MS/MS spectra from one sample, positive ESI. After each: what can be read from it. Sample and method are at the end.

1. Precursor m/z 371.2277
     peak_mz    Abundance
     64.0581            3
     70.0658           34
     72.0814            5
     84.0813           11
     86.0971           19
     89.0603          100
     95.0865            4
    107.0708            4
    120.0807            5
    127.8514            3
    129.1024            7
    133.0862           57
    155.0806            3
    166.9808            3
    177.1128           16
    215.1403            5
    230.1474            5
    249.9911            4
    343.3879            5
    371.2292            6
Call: Ranked ion formulas (unconfirmed): C17H31N4O5+ (score 0.63, explains 78%). If right, neutral C17H30N4O5, [M+H]+. Under C17H31N4O5+: main product ions: 215.1403 C10H19N2O3+, 129.1024 C6H13N2O+, 120.0807 C8H10N+, 86.0971 C5H12N+, 84.0813 C5H10N+, 72.0814 C4H10N+, 70.0658 C4H8N+. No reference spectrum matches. Retention 2.2 min.

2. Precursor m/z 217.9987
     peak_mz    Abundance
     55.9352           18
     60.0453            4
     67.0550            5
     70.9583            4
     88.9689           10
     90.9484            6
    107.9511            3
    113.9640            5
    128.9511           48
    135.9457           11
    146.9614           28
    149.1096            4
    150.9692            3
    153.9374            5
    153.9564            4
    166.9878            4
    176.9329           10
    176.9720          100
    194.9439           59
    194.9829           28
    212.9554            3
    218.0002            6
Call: Reads as inorganic or metal-containing ion. Estimated probability 0.80. Retention 2.2 min.

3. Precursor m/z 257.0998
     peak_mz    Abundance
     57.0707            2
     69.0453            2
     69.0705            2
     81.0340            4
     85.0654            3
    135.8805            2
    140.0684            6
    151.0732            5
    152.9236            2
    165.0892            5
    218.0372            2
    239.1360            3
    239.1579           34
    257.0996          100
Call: Fragments with one fitting formula: 85.0654 C5H9O+, 81.0340 C5H5O+, 69.0705 C5H9+, 69.0453 C3H5N2+, 57.0707 C4H9+. No formula scored well. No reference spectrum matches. Retention 2.2 min.

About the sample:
Mass spectrometer: Q Exactive Plus
Sample metadata: method: C8 reverse phase, positive polarity, ddMS2, Q Exactive Plus; run type: pooled QC
Title: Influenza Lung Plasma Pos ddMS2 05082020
